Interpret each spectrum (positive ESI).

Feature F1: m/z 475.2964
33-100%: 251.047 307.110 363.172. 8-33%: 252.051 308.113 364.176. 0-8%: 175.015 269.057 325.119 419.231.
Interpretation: Ion C28H44O4P+, likely [M+H]+ of C28H43O4P; structure open. Likely class: Organic phosphoric acids and derivatives. (p = 0.87). RT 8.4 min.
Possible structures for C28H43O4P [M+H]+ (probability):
bis(2,4-ditert-butylphenyl) hydrogen phosphate, CC(C)(C)c1ccc(OP(=O)(O)Oc2ccc(C(C)(C)C)cc2C(C)(C)C)c(C(C)(C)C)c1 0.30
bis(2,6-ditert-butylphenyl) hydrogen phosphate, CC(C)(C)c1cccc(C(C)(C)C)c1OP(=O)(O)Oc1c(C(C)(C)C)cccc1C(C)(C)C 0.07
CC(C)(C)CC(C)(C)c1ccc(OP(=O)(O)Oc2ccc(C(C)(C)CC(C)(C)C)cc2)cc1 0.04
bis(3,5-ditert-butylphenyl) hydrogen phosphate, CC(C)(C)c1cc(OP(=O)(O)Oc2cc(C(C)(C)C)cc(C(C)(C)C)c2)cc(C(C)(C)C)c1 0.03
not listed 0.56
Fragment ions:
175.015 C6H8O4P+
251.047 C12H12O4P+
307.110 C16H20O4P+
363.172 C20H28O4P+
419.231 C24H36O4P+ (loss of C4H8)

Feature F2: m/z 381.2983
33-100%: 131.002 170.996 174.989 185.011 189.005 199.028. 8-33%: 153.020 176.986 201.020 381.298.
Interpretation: Ion formula C21H42NaO4+; adduct and structure open. Another ion of the same compound would help confirm this. Some main peaks are unassigned, so the spectrum may be mixed. RT 8.5 min.

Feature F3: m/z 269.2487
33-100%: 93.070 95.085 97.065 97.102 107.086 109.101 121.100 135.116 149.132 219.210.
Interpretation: Probably FA 16:1 methyl ester, C17H32O2, as [M+H]+. (p = 0.71). RT 8.9 min.
Fragment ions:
93.070 C7H9+
95.085 C7H11+
97.065 C6H9O+
97.102 C7H13+
107.086 C8H11+
109.101 C8H13+
121.100 C9H13+
135.116 C10H15+
219.210 C16H27+ (loss of CH6O2)

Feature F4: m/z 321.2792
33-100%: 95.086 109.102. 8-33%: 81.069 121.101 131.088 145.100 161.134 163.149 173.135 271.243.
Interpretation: Tentatively the lipid FA 20:3 methyl ester (C21H36O2, [M+H]+). (p = 0.78). RT 9.1 min.
Fragment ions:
81.069 C6H9+
95.086 C7H11+
109.102 C8H13+
121.101 C9H13+
145.100 C11H13+
161.134 C12H17+
163.149 C12H19+
173.135 C13H17+
271.243 C20H31+ (loss of CH6O2)

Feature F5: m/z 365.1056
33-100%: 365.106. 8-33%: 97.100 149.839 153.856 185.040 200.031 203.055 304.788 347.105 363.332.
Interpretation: Tentative composition C12H22NaO11+. A better scan would help confirm this. RT 9.7 min.

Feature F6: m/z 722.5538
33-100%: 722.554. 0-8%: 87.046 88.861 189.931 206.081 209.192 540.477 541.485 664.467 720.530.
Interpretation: Ion formula C40H77NNaO8+; adduct and structure open. Another ion of the same compound would help confirm this. RT 9.8 min.

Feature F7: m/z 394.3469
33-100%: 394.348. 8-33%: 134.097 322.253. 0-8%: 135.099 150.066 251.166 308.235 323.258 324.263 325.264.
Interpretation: [M+H]+ of C28H43N; best candidate, uncertain: DODPA, CC(C)(C)CC(C)(C)c1ccc(Nc2ccc(C(C)(C)CC(C)(C)C)cc2)cc1. Likely class: Benzene and substituted derivatives. (p = 0.70). RT 9.8 min.
Possible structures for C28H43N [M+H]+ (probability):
DODPA, CC(C)(C)CC(C)(C)c1ccc(Nc2ccc(C(C)(C)CC(C)(C)C)cc2)cc1 0.70
CCCCCC(C)(C)c1ccc(Nc2ccc(C(C)(C)CCCCC)cc2)cc1 0.12
CCC(C)(C)C(C)(C)c1ccc(Nc2ccc(C(C)(C)C(C)(C)CC)cc2)cc1 0.04
not listed 0.14
Fragment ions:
134.097 C9H12N+
308.235 C22H30N+ (loss of C6H14)
322.253 C23H32N+ (loss of C5H12)
394.348 C28H44N+ precursor

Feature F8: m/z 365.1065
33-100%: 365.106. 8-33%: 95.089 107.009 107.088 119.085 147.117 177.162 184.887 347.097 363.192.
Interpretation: Tentative composition C12H22NaO11+. A better scan would help confirm this. RT 9.9 min.

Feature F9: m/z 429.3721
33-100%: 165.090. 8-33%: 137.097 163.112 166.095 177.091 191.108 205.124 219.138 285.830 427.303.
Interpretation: Tentative composition C29H49O2+. (p = 0.89). RT 10.0 min.
Fragment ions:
137.097 C9H13O+
163.112 C11H15O+
165.090 C10H13O2+
177.091 C11H13O2+
191.108 C12H15O2+
205.124 C13H17O2+
219.138 C14H19O2+

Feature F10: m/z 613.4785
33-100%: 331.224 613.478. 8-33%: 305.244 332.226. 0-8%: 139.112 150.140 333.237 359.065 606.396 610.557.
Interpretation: Ranked ion formulas (unconfirmed): C34H65N2O7+, score 0.15. RT 10.8 min.

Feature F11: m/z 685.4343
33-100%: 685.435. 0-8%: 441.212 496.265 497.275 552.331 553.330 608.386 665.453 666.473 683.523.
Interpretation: Tentative composition C42H63NaO4P+. Another ion of the same compound would help confirm this. RT 10.9 min.

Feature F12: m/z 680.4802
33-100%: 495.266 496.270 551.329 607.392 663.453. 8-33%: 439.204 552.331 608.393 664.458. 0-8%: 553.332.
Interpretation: Tentative composition C42H67NO4P+. Likely class: Organic phosphoric acids and derivatives. (p = 0.86). RT 10.9 min.
Fragment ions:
439.204 C26H32O4P+
495.266 C30H40O4P+
551.329 C34H48O4P+
607.392 C38H56O4P+ (loss of C4H11N)
663.453 C42H64O4P+ (loss of NH3)

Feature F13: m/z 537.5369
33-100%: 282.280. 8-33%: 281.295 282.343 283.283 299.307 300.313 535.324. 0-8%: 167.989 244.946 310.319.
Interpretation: Tentative composition C34H69N2O2+. (p = 0.54). RT 11.2 min.
Possible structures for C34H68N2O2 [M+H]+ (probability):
N-[2-(hexadecanoylamino)ethyl]hexadecanamide, CCCCCCCCCCCCCCCC(=O)NCCNC(=O)CCCCCCCCCCCCCCC 0.34
not listed 0.66
Fragment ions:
281.295 C18H37N2+
282.280 C18H36NO+
299.307 C18H39N2O+

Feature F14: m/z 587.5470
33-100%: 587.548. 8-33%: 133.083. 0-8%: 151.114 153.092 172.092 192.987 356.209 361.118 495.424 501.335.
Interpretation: Ion formula C36H72N2NaO2+; adduct and structure open. Another ion of the same compound would help confirm this. RT 12.3 min.

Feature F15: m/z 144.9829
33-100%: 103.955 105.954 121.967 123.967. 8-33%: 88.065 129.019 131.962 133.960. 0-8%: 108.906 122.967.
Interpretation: Likely inorganic or metal-containing ion. (p = 0.80). RT 14.0 min.

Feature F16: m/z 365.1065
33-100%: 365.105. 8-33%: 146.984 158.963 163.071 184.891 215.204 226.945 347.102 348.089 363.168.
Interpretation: Tentative composition C12H22NaO11+. A better scan would help confirm this. RT 14.0 min.

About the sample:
Source: Homo sapiens
Acquired on: maXis
Sample metadata: material: breast milk; method: RPLC positive mode, maXis impact HD
Study: human breast milk metabolomics (positive mode)
